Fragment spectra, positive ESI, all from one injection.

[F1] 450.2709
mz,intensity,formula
415.2325,49,C21H35O8+ (H2O + NH3 lost)
414.2993,7,
397.2214,18,C21H33O7+ (2 H2O + NH3 lost)
339.2668,4,
245.1385,100,C12H21O5+
227.1279,96,C12H19O4+
189.1122,71,C9H17O4+
175.1471,4,
171.1018,11,C9H15O3+
161.1329,5,C12H17+
153.0908,6,C9H13O2+
143.1069,4,C8H15O2+
135.0802,6,C9H11O+
133.1017,4,
125.0961,52,C8H13O+
117.0699,3,
107.0854,13,C8H11+
105.0700,4,
97.1013,30,C7H13+
95.0853,5,C7H11+
93.0699,5,C7H9+
83.0858,10,C6H11+
81.0700,6,C6H9+
79.0544,4,C6H7+
76.0395,5,
69.0703,3,
67.0546,5,C5H7+
55.0548,6,C4H7+
ID: Best ion formula, uncertain: C21H40NO9+. RT 4.0 min.

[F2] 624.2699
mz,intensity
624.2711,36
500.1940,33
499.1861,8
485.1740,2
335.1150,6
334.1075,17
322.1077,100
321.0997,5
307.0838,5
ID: Tentative formulas, best first: C36H38N3O7+, score 0.24. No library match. RT 3.8 min.

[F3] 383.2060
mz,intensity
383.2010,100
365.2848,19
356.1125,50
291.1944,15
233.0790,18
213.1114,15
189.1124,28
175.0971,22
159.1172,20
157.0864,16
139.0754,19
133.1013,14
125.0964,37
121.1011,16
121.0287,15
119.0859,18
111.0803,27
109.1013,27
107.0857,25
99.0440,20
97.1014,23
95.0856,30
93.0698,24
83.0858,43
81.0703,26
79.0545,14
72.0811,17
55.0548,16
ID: By mass alone: 159.1172 C12H15+, 157.0864 C8H13O3+, 133.1013 C10H13+, 125.0964 C8H13O+, 121.1011 C9H13+, 119.0859 C9H11+, 111.0803 C7H11O+, 109.1013 C8H13+, 107.0857 C8H11+, 99.0440 C5H7O2+, 97.1014 C7H13+, 95.0856 C7H11+, 93.0698 C7H9+, 83.0858 C6H11+, 81.0703 C6H9+, 79.0545 C6H7+, 72.0811 C4H10N+, 55.0548 C4H7+. Formula: undetermined. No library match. RT 3.8 min.

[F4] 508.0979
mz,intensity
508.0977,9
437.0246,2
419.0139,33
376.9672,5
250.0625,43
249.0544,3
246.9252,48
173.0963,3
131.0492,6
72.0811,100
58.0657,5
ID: By mass alone: 72.0811 C4H10N+. Tentative formulas, best first: C20H24NNaO11P+, score 0.49; C17H28KNO12P+, score 0.09. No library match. RT 3.9 min.

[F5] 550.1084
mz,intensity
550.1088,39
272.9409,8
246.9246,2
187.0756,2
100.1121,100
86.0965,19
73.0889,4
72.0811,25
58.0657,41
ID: By mass alone: 100.1121 C6H14N+, 86.0965 C5H12N+, 72.0811 C4H10N+, 58.0657 C3H8N+. Often a marker: 86.0965 (leucine or isoleucine immonium); isomers are possible. Tentative formulas, best first: C22H26NNaO12P+, score 0.35. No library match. RT 3.9 min.

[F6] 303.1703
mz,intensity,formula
303.1704,100,C17H23N2O3+ (precursor)
285.1595,5,C17H21N2O2+ (H2O lost)
267.1491,2,
243.1494,85,C15H19N2O+ (C2H4O2 lost)
230.1414,5,
228.1255,2,
226.1226,2,
215.1182,2,
180.1019,18,C10H14NO2+
166.0863,14,C9H12NO2+
148.0756,5,C9H10NO+
138.0912,2,
124.0757,8,C7H10NO+
ID: Tentatively CCC1=C(C)C(=O)NC1=Cc1[nH]c(C)c(CCC(=O)O)c1C or a related isomer (C17H22N2O3, [M+H]+). Estimated probability 0.52. RT 3.9 min.
Chance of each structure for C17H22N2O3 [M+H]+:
- 0.29 CCC1=C(C)C(=O)NC1=Cc1[nH]c(C)c(CCC(=O)O)c1C
- 0.05 CCC1=C(CC)C(=Cc2[nH]cc(CCC(=O)O)c2C)NC1=O
- 0.04 CCC1=C(C)C(=O)NC1=Cc1cc(C)c(CCCC(=O)O)[nH]1
- 0.62 other

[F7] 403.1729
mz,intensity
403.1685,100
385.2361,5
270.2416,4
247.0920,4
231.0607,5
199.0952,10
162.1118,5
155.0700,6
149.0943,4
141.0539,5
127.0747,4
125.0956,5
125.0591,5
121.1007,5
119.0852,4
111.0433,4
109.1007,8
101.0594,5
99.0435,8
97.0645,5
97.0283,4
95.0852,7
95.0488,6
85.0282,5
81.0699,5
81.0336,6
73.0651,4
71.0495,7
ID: By mass alone: 155.0700 C8H11O3+, 125.0956 C8H13O+, 121.1007 C9H13+, 119.0852 C9H11+, 109.1007 C8H13+, 101.0594 C5H9O2+, 97.0645 C6H9O+, 97.0283 C5H5O2+, 95.0852 C7H11+, 95.0488 C6H7O+, 85.0282 C4H5O2+, 81.0699 C6H9+, 81.0336 C5H5O+, 73.0651 C4H9O+, 71.0495 C4H7O+. Formula: undetermined. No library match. RT 4.0 min.

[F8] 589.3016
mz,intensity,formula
589.3019,26,C33H41N4O6+ (precursor)
466.2334,7,C26H32N3O5+
465.2255,46,C26H31N3O5+•
464.2182,100,C26H30N3O5+
450.2041,3,
447.2160,7,C28H31O5+
421.2362,18,
406.2131,23,C24H28N3O3+
405.2046,9,
404.1980,2,
392.1971,15,C23H26N3O3+
348.2071,41,C22H26N3O+
346.1916,40,C22H24N3O+
333.1838,19,C21H23N3O+•
301.1548,7,C17H21N2O3+
299.1393,13,C17H19N2O3+
297.1243,7,C17H17N2O3+
211.1234,3,
121.0881,2,
ID: C33H41N4O6+; most likely C33H40N4O6 as [M+H]+. No structure assigned. Estimated probability 0.85. RT 3.8 min.
Chance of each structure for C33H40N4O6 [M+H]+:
- 0.10 CC=C1C(=CC2=NC(=Cc3[nH]c(CC4NC(=O)C(CC)=C4C)c(C)c3CCC(=O)O)C(CCC(=O)O)=C2C)NC(=O)C1C (in silico)
- 0.90 other

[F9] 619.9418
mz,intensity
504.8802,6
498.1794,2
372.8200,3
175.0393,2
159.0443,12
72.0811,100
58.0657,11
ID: By mass alone: 72.0811 C4H10N+, 58.0657 C3H8N+. Formula: undetermined. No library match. RT 3.7 min.

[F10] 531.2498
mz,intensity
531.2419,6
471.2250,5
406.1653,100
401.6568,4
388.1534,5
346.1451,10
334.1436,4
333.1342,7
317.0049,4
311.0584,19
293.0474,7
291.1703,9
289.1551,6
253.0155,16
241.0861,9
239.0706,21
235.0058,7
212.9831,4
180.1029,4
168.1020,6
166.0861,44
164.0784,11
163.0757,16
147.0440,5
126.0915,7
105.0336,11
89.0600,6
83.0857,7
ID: By mass alone: 168.1020 C9H14NO2+, 126.0915 C7H12NO+, 89.0600 C4H9O2+, 83.0857 C6H11+. Formula: undetermined. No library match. RT 3.8 min.

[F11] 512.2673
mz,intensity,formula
414.3026,7,
339.2685,16,C24H35O+
321.2580,24,C24H33+
311.2718,5,
305.9345,8,
304.9310,12,
268.1235,5,
267.1205,5,C18H19S+
213.1642,6,C16H21+
211.1480,9,C16H19+
201.1643,5,C15H21+
185.1327,4,C14H17+
161.1324,9,C12H17+
159.1171,10,C12H15+
157.1013,9,C12H13+
149.1321,5,C11H17+
147.1167,9,C11H15+
145.1013,12,C11H13+
135.1166,6,C10H15+
133.1012,15,C10H13+
121.1011,6,C9H13+
109.1012,6,C8H13+
107.0856,8,C8H11+
95.0856,8,C7H11+
85.0650,17,C5H9O+
81.0701,10,C6H9+
76.0396,100,C2H6NO2+
67.0546,4,C5H7+
ID: C26H42NO7S+; most likely C26H41NO7S as [M+H]+. No structure assigned. Class: Steroids and steroid derivatives. Estimated probability 0.72. RT 3.9 min.
Chance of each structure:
- 0.27 CC(CCC(=O)NCC(=O)O)C1CCC2C3CC=C4CC(OS(=O)(=O)O)CCC4(C)C3CCC12C as [M+H]+
- 0.05 CC(CCC(=O)NCC(=O)O)C1CCC2C3C(O)CC4CC(OS(=O)(=O)O)CCC4(C)C3CCC12C as [M+H-H2O]+
- 0.68 other

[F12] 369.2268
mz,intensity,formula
369.2291,100,C20H33O6+ (precursor)
351.1860,5,
333.1737,5,
295.1895,4,C17H27O4+ (C3H6O2 lost)
277.1808,5,C17H25O3+ (C3H8O3 lost)
269.1063,7,
259.1698,4,C17H23O2+
247.0857,4,
229.0751,6,
227.1274,5,C12H19O4+
189.1122,70,C9H17O4+
171.1018,14,C9H15O3+
153.0911,26,C9H13O2+
151.0754,3,C9H11O2+
143.1067,10,C8H15O2+
135.0804,7,C9H11O+
125.0962,74,C8H13O+
109.1012,5,C8H13+
107.0856,18,C8H11+
97.1012,51,C7H13+
93.0700,6,C7H9+
83.0857,13,C6H11+
81.0701,8,C6H9+
79.0545,10,C6H7+
69.0702,4,C5H9+
69.0339,3,C4H5O+
67.0547,13,C5H7+
55.0548,14,C4H7+
ID: Ion formula C20H33O6+; adduct and structure open. This scan alone may not settle the call. Estimated probability 0.92. RT 3.8 min.

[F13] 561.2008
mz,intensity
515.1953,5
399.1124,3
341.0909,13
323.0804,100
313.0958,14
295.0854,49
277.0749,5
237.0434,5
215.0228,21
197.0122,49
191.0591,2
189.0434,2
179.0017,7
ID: Tentative formulas, best first: C26H33N4O8S+, score 0.17. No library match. RT 3.8 min.

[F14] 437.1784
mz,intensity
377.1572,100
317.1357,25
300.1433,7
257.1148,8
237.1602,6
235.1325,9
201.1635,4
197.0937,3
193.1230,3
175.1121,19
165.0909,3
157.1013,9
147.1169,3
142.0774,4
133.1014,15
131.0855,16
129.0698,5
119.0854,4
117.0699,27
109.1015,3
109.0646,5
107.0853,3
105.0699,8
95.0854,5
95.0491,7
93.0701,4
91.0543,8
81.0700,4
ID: Losses from the precursor: C2H4O2 to 377.1572. By mass alone: 157.1013 C12H13+, 133.1014 C10H13+, 131.0855 C10H11+, 117.0699 C9H9+, 105.0699 C8H9+, 95.0491 C6H7O+, 91.0543 C7H7+. Tentative formulas, best first: C20H30NaO9+, score 0.30. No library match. RT 3.9 min.

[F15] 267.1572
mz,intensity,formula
267.1573,100,C13H24NaO4+ (precursor)
249.1852,47,
249.1486,27,
231.1749,16,
213.1647,11,
209.1175,60,
191.1068,12,
151.1122,15,C10H15O+
149.0963,15,C10H13O+
147.1168,15,C11H15+
137.0961,20,C9H13O+
135.1172,14,C10H15+
133.1010,22,C10H13+
125.0597,10,C7H9O2+
123.0804,16,C8H11O+
121.1013,30,C9H13+
119.0858,15,C9H11+
111.0805,11,C7H11O+
109.0649,10,C7H9O+
107.0858,19,C8H11+
105.0701,12,C8H9+
99.0441,11,C5H7O2+
97.0650,11,C6H9O+
95.0856,17,C7H11+
93.0700,16,C7H9+
83.0857,15,C6H11+
81.0703,16,C6H9+
67.0546,10,C5H7+
ID: Best ion formula, uncertain: C13H24NaO4+. This spectrum alone may not be enough to confirm it. Estimated probability 0.58. RT 3.9 min.
Chance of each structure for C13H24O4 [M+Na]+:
- 0.19 Brassylic acid, O=C(O)CCCCCCCCCCCC(=O)O
- 0.03 CC(C)C(O)C1(C)CCC(C(=O)O)C(C)(C)O1
- 0.78 other

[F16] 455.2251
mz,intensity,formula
455.2251,100,C21H36NaO9+ (precursor)
267.1204,19,C12H20NaO5+
245.1384,6,C12H21O5+
211.0941,25,C9H16NaO4+
189.1121,7,C9H17O4+
171.1017,1,C9H15O3+
153.0909,1,
135.0802,1,
125.0961,6,C8H13O+
119.0856,1,
107.0854,1,C8H11+
97.1012,4,C7H13+
95.0854,1,
83.0857,1,C6H11+
81.0702,1,
67.0547,1,
55.0548,1,
ID: Best ion formula, uncertain: C21H36NaO9+. RT 3.9 min.

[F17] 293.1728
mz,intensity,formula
293.1737,100,C15H26NaO4+ (precursor)
275.2012,89,
251.0702,34,
175.0390,33,
168.1021,59,
163.1119,38,C11H15O+
151.1118,52,C10H15O+
149.0964,41,C10H13O+
137.0961,31,C9H13O+
133.1012,30,C10H13+
131.0858,28,C10H11+
127.1115,27,C8H15O+
125.0597,27,C7H9O2+
123.0804,36,C8H11O+
123.0417,75,C5H8NaO2+
121.1012,35,C9H13+
119.0855,34,C9H11+
111.0805,32,C7H11O+
109.1012,36,C8H13+
107.0854,44,C8H11+
105.0700,35,C8H9+
95.0856,61,C7H11+
95.0492,33,C6H7O+
93.0699,62,C7H9+
91.0542,29,C7H7+
81.0701,45,C6H9+
71.0496,36,C4H7O+
67.0546,29,C5H7+
ID: Ion formula C15H26NaO4+; adduct and structure open. Possibly formed in the source. Estimated probability 0.97. RT 4.0 min.

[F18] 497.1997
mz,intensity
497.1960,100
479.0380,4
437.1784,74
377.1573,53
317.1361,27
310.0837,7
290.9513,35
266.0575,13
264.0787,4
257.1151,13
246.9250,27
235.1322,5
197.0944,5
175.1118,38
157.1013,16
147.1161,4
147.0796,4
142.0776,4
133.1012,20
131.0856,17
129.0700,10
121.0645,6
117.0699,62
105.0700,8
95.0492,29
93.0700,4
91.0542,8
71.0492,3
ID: Losses from the precursor: C2H4O2 to 437.1784, C6H12O6 to 317.1361. By mass alone: 157.1013 C12H13+, 133.1012 C10H13+, 131.0856 C10H11+, 129.0700 C10H9+, 121.0645 C8H9O+, 117.0699 C9H9+, 105.0700 C8H9+, 95.0492 C6H7O+, 93.0700 C7H9+, 91.0542 C7H7+. Tentative formulas, best first: C22H34NaO11+, score 0.19. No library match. RT 3.9 min.

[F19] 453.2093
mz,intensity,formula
453.2095,100,C21H34NaO9+ (precursor)
393.1515,2,C18H26NaO8+ (C3H8O lost)
389.1855,1,
355.2669,2,
322.1072,12,
267.1207,3,C12H20NaO5+
265.1056,10,C12H18NaO5+
261.1084,5,
246.9239,2,
245.1383,2,C12H21O5+
211.0934,2,C9H16NaO4+
209.0786,32,C9H14NaO4+
189.1122,4,C9H17O4+
166.0865,7,
165.0900,1,
153.0912,1,C9H13O2+
151.0751,2,C9H11O2+
145.1010,2,C11H13+
133.1017,1,C10H13+
125.0961,3,C8H13O+
123.0803,1,C8H11O+
119.0855,1,C9H11+
109.1012,3,C8H13+
107.0856,2,C8H11+
97.1013,2,C7H13+
95.0854,2,C7H11+
93.0701,2,C7H9+
81.0701,2,C6H9+
ID: C21H34NaO9+; most likely C21H34O9 as [M+Na]+. No structure assigned. This scan alone may not settle the call. Estimated probability 0.83. RT 3.8 min.

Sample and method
Species: Homo sapiens
Instrument: Q Exactive
Study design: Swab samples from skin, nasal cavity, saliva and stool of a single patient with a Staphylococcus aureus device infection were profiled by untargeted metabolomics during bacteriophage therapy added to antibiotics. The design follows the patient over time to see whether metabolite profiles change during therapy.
Material: feces swab
Treatment: bacteriophage therapy with antibiotics
Extract: ethanol-water (9:1)
Clinical group: Staphylococcus aureus device infection
Time: day 20
Method: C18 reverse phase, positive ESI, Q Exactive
Dataset: Bacteriophage
